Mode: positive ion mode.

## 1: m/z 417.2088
417.2096 ... 100 = precursor
394.0712 ... 5
387.2450 ... 2
387.1989 ... 23 = C17H32NaO8+ (loss of CH2O)
357.1893 ... 10 = C16H30NaO7+ (loss of C2H4O2)
327.2169 ... 2
327.1778 ... 43 = C15H28NaO6+ (loss of C3H6O3)
297.1685 ... 4 = C14H26NaO5+ (loss of C4H8O4)
245.0633 ... 4 = C8H14NaO7+ (loss of C10H20O2)
215.0522 ... 3 = C7H12NaO6+
185.1538 ... 6 = C11H21O2+
134.0895 ... 2
133.0858 ... 3 = C6H13O3+
90.0637 ... 2
89.0603 ... 6 = C4H9O2+
83.0861 ... 4 = C6H11+
75.1004 ... 3
What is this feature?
C18H34NaO9+; most likely C18H34O9 as [M+Na]+. No structure assigned. This ion alone may not settle the call. It comes off at 6.1 min.

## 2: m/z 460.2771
443.2470 ... 5
415.2541 ... 14 = C18H39O10+ (loss of CH3NO)
205.1072 ... 6 = C9H17O5+
177.1125 ... 17 = C8H17O4+
173.1541 ... 4 = C10H21O2+
143.1431 ... 11 = C9H19O+
133.0860 ... 58 = C6H13O3+
131.0705 ... 6 = C6H11O3+
113.1327 ... 6 = C8H17+
111.1172 ... 52 = C8H15+
103.0395 ... 14 = C4H7O3+
89.0603 ... 100 = C4H9O2+
87.0446 ... 9 = C4H7O2+
Best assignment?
C19H42NO11+; most likely C19H38O11 as [M+NH4]+. No structure assigned. It comes off at 6.1 min.
Possible structures for C19H38O11 [M+NH4]+ (probability): O=COCCOCCOCCOCCOCCOCCOCCOCCOCCO (in silico), p=0.17; O=C(O)CCOCCOCCOCCOCCOCCOCCOCCOCCO, p=0.03; none of these, p=0.80

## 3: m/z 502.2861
215.1642 ... 16 = C12H23O3+
203.1643 ... 12 = C11H23O3+
185.1537 ... 84 = C11H21O2+
173.1537 ... 18 = C10H21O2+
155.1431 ... 86 = C10H19O+
125.1328 ... 4 = C9H17+
123.1171 ... 25 = C9H15+
113.0966 ... 4 = C7H13O+
103.0394 ... 100 = C4H7O3+
99.0809 ... 9 = C6H11O+
83.0861 ... 11 = C6H11+
81.0704 ... 8 = C6H9+
What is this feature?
C21H44NO12+; most likely C21H40O12 as [M+NH4]+. No structure assigned. It comes off at 6.1 min.

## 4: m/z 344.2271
327.2011 ... 34
239.1488 ... 4 = C10H23O6+ (loss of C4H11NO2)
177.1122 ... 15 = C8H17O4+ (loss of C6H17NO4)
133.0860 ... 66 = C6H13O3+
89.0602 ... 100 = C4H9O2+
87.0447 ... 6 = C4H7O2+
What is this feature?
Tentatively heptaethylene glycol, OCCOCCOCCOCCOCCOCCOCCO (C14H30O8, [M+NH4]+). Likely class: Organooxygen compounds. It comes off at 6.1 min.
Possible structures for C14H30O8 [M+NH4]+ (probability): heptaethylene glycol, OCCOCCOCCOCCOCCOCCOCCO, p=0.52; none of these, p=0.48

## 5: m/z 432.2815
415.2544 ... 20 = C18H39O10+ (loss of NH3)
177.1122 ... 19 = C8H17O4+
133.0860 ... 72 = C6H13O3+
119.0857 ... 10 = C9H11+
89.0603 ... 100 = C4H9O2+
87.0447 ... 8 = C4H7O2+
Identity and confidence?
Tentatively Nonaethylene glycol, OCCOCCOCCOCCOCCOCCOCCOCCOCCO (C18H38O10, [M+NH4]+). Likely class: Organooxygen compounds. It comes off at 6.2 min.
Possible structures for C18H38O10 [M+NH4]+ (probability): Nonaethylene glycol, OCCOCCOCCOCCOCCOCCOCCOCCOCCO, p=0.50; none of these, p=0.50

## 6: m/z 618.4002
277.1796 ... 67
277.1450 ... 5 = C16H21O4+
263.1641 ... 50 = C16H23O3+
233.1534 ... 10 = C15H21O2+
221.1171 ... 23 = C13H17O3+
219.1380 ... 7 = C14H19O2+
207.1016 ... 51 = C12H15O3+
191.1430 ... 100 = C13H19O+
191.1072 ... 6 = C12H15O2+
177.1273 ... 83 = C12H17O+
177.0919 ... 11 = C11H13O2+
163.0753 ... 10 = C10H11O2+
135.0805 ... 23 = C9H11O+
121.0650 ... 16 = C8H9O+
87.0446 ... 33 = C4H7O2+
What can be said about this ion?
C35H56NO8+; most likely C35H52O8 as [M+NH4]+. No structure assigned. Likely class: Benzene and substituted derivatives. It comes off at 6.2 min.
Possible structures for C35H52O8 [M+NH4]+ (probability): COc1c(C)cc(CCC(=O)OCCOCCOCCOC(=O)CCc2cc(C)c(O)c(C(C)(C)C)c2)cc1C(C)(C)C, p=0.06; CCC(C)(C)c1cc(CCC(=O)OCCOCCOCCOC(=O)CCc2cc(C)c(O)c(C(C)(C)C)c2)cc(C)c1O (in silico), p=0.05; Cc1cc(CCC(=O)OCCOCCOCCOC(=O)CCc2cc(C(C)(C)C)c(O)c(C)c2C)cc(C(C)(C)C)c1O (in silico), p=0.03; none of these, p=0.86

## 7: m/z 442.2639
215.1641 ... 16 = C12H23O3+
203.1642 ... 15 = C11H23O3+
185.1536 ... 100 = C11H21O2+
173.1536 ... 17 = C10H21O2+
155.1430 ... 93 = C10H19O+
123.1170 ... 31 = C9H15+
113.0964 ... 5 = C7H13O+
103.0394 ... 67 = C4H7O3+
99.0809 ... 11 = C6H11O+
83.0861 ... 13 = C6H11+
81.0705 ... 10 = C6H9+
Which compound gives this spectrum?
C19H40NO10+; most likely C19H36O10 as [M+NH4]+. No structure assigned. It comes off at 6.2 min.

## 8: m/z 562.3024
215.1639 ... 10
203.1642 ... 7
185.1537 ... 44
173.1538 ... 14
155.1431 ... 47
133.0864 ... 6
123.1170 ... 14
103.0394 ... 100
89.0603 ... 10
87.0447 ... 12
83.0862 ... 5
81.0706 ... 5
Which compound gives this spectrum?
Fragments with one fitting formula: 173.1538 C10H21O2+, 155.1431 C10H19O+, 133.0864 C6H13O3+, 123.1170 C9H15+, 103.0394 C4H7O3+, 89.0603 C4H9O2+, 87.0447 C4H7O2+. Candidate ion formulas, none certain: C30H44NO9+ (score 0.11, explains 87%). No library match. It comes off at 6.2 min.

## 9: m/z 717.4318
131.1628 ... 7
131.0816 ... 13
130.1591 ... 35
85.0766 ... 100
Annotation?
Fragments with one fitting formula: 131.0816 C5H11N2O2+, 130.1591 C8H20N+, 85.0766 C4H9N2+. Candidate ion formulas, none certain: C39H61N2O10+ (score 0.18, explains 77%). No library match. It comes off at 6.2 min.

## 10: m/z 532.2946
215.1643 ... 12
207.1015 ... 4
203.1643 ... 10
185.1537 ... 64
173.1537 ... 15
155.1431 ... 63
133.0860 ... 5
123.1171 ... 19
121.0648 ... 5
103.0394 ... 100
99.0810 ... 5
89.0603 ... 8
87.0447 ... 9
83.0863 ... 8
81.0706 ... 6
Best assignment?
Fragments with one fitting formula: 173.1537 C10H21O2+, 155.1431 C10H19O+, 123.1171 C9H15+, 103.0394 C4H7O3+, 99.0810 C6H11O+, 89.0603 C4H9O2+, 87.0447 C4H7O2+, 81.0706 C6H9+. Candidate ion formulas, none certain: C26H46NO8S+ (score 0.18, explains 91%). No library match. It comes off at 6.2 min.

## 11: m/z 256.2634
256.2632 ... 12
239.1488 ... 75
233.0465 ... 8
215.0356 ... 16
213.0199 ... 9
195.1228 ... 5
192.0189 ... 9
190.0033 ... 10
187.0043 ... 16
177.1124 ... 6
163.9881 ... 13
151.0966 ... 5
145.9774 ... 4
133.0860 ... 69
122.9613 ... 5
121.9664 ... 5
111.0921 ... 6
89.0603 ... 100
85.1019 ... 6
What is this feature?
Best ion formula, uncertain: C16H34NO+. This spectrum alone may not be enough to confirm it. Some main peaks are unassigned, so the spectrum may be mixed. It comes off at 6.2 min.

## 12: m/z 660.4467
660.4473 ... 57 = precursor
543.9910 ... 6
521.4394 ... 11
520.4321 ... 27
263.1639 ... 69 = C16H23O3+
219.1390 ... 7 = C14H19O2+
207.1016 ... 100 = C12H15O3+
178.1315 ... 8
177.1273 ... 88 = C12H17O+
170.9672 ... 6
121.0652 ... 15 = C8H9O+
87.0446 ... 36 = C4H7O2+
87.0402 ... 7
Best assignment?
C38H62NO8+; most likely C38H58O8 as [M+NH4]+. No structure assigned. It comes off at 6.3 min.
Possible structures for C38H58O8 [M+NH4]+ (probability): Cc1cc(CCC(=O)OCCOCCCCCCOCCOC(=O)CCc2cc(C)c(O)c(C(C)(C)C)c2)cc(C(C)(C)C)c1O (in silico), p=0.14; none of these, p=0.86

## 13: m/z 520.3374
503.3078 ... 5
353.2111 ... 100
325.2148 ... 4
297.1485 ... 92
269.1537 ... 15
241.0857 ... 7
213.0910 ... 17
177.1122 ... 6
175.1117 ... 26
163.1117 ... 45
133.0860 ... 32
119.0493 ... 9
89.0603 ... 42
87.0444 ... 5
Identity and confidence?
Fragments with one fitting formula: 163.1117 C11H15O+, 133.0860 C6H13O3+, 89.0603 C4H9O2+, 87.0444 C4H7O2+. Often a marker: 133.0860 (polyethylene glycol unit), 89.0603 (polyethylene glycol unit); isomers are possible. No formula scored well. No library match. It comes off at 6.3 min.

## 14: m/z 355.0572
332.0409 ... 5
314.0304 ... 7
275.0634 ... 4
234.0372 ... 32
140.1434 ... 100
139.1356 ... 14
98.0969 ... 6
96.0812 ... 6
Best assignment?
Fragments with one fitting formula: 140.1434 C9H18N+, 98.0969 C6H12N+, 96.0812 C6H10N+. No formula scored well. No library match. It comes off at 6.4 min.

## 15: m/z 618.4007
618.3972 ... 9 = precursor
277.1804 ... 62 = C17H25O3+
277.1447 ... 19 = C16H21O4+
263.1641 ... 65 = C16H23O3+
233.1544 ... 6 = C15H21O2+
221.1172 ... 20 = C13H17O3+
219.1384 ... 9 = C14H19O2+
217.1228 ... 4 = C14H17O2+
207.1016 ... 65 = C12H15O3+
191.1431 ... 79 = C13H19O+
191.1070 ... 16 = C12H15O2+
177.1274 ... 100 = C12H17O+
177.0922 ... 11 = C11H13O2+
163.0755 ... 11 = C10H11O2+
135.0806 ... 18 = C9H11O+
121.0650 ... 21 = C8H9O+
87.0446 ... 35 = C4H7O2+
What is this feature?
C35H56NO8+; most likely C35H52O8 as [M+NH4]+. No structure assigned. Likely class: Benzene and substituted derivatives. It comes off at 6.6 min.
Possible structures for C35H52O8 [M+NH4]+ (probability): COc1c(C)cc(CCC(=O)OCCOCCOCCOC(=O)CCc2cc(C)c(O)c(C(C)(C)C)c2)cc1C(C)(C)C, p=0.06; CCC(C)(C)c1cc(CCC(=O)OCCOCCOCCOC(=O)CCc2cc(C)c(O)c(C(C)(C)C)c2)cc(C)c1O (in silico), p=0.05; Cc1cc(CCC(=O)OCCOCCOCCOC(=O)CCc2cc(C(C)(C)C)c(O)c(C)c2C)cc(C(C)(C)C)c1O (in silico), p=0.03; none of these, p=0.86

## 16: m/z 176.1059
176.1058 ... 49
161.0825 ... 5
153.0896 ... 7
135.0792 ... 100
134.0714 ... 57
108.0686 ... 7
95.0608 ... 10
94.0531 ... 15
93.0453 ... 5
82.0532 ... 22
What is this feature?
Fragments with one fitting formula: 134.0714 C7H8N3+. No formula scored well. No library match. It comes off at 6.6 min.

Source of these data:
Acquired on: Q Exactive
Preparation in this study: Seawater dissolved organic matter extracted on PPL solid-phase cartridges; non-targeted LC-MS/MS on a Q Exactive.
Run type: pooled QC
Study: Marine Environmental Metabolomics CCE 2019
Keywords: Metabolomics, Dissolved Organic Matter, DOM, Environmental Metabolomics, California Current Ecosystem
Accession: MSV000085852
